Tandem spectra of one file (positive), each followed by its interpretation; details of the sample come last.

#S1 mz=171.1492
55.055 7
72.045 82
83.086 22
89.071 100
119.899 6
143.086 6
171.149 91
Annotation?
By mass alone: 89.071 C3H9N2O+, 83.086 C6H11+, 72.045 C3H6NO+. Elutes at 0.2 min.

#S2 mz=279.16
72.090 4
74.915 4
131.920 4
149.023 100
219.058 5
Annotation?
No confident match or formula. Elutes at 0.2 min.

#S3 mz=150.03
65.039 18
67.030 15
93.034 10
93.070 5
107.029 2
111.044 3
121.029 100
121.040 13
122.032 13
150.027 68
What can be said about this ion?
By mass alone: 93.034 C6H5O+, 67.030 C3H3N2+. Elutes at 0.7 min.

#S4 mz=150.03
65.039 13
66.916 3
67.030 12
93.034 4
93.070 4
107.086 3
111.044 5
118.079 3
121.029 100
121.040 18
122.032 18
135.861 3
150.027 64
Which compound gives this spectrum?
By mass alone: 67.030 C3H3N2+. Elutes at 0.3 min.

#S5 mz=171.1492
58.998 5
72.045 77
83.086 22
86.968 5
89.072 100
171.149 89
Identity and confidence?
By mass alone: 89.072 C3H9N2O+, 83.086 C6H11+, 72.045 C3H6NO+. Elutes at 0.1 min.

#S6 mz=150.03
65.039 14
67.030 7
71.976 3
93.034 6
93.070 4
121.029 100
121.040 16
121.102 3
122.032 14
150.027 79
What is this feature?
By mass alone: 93.034 C6H5O+, 67.030 C3H3N2+. Elutes at 0.1 min.

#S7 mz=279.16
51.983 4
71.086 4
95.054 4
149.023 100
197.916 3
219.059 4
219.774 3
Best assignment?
No annotation. Elutes at 0.1 min.

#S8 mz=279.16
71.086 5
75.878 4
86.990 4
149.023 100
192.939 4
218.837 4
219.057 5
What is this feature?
By mass alone: 71.086 C5H11+. Elutes at 0.4 min.

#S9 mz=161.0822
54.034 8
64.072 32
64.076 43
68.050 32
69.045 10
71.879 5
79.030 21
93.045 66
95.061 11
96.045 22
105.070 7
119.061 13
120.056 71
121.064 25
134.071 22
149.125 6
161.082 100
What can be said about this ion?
By mass alone: 134.071 C7H8N3+, 120.056 C6H6N3+, 119.061 C7H7N2+, 105.070 C8H9+, 96.045 C5H6NO+, 93.045 C5H5N2+, 79.030 C4H3N2+, 69.045 C3H5N2+, 68.050 C4H6N+, 54.034 C3H4N+. Elutes at 0.5 min.

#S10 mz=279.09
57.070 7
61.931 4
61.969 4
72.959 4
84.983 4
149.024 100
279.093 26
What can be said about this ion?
By mass alone: 57.070 C4H9+. Elutes at 0.7 min.

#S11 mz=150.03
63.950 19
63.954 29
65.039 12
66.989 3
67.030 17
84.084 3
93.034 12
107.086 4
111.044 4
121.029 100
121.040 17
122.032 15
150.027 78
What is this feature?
By mass alone: 93.034 C6H5O+, 67.030 C3H3N2+. Elutes at 0.5 min.

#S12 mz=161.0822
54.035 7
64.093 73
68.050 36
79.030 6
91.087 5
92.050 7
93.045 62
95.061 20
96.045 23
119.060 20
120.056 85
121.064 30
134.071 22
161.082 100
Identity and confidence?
By mass alone: 134.071 C7H8N3+, 120.056 C6H6N3+, 119.060 C7H7N2+, 96.045 C5H6NO+, 95.061 C5H7N2+, 93.045 C5H5N2+, 92.050 C6H6N+, 79.030 C4H3N2+, 68.050 C4H6N+, 54.035 C3H4N+. Elutes at 0.6 min.

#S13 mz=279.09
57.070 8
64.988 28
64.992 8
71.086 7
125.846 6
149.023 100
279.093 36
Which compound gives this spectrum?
By mass alone: 71.086 C5H11+, 57.070 C4H9+. Elutes at 0.5 min.

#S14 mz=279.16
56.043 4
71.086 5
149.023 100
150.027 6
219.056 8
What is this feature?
By mass alone: 71.086 C5H11+. Elutes at 0.4 min.

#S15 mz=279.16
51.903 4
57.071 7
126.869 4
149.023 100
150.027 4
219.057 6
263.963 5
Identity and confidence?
By mass alone: 57.071 C4H9+. Elutes at 0.7 min.

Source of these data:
Source: Euphorbiaceae
Mass spectrometer: Q-Exactive Plus
Preparation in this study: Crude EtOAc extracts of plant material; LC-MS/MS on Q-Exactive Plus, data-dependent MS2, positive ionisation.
Run details: material: plant crude extract; setting: New Caledonia; extract: ethyl acetate; method: Q-Exactive Plus, ddMS2, positive mode
Data set: New Caledonian Euphorbiaceae part2
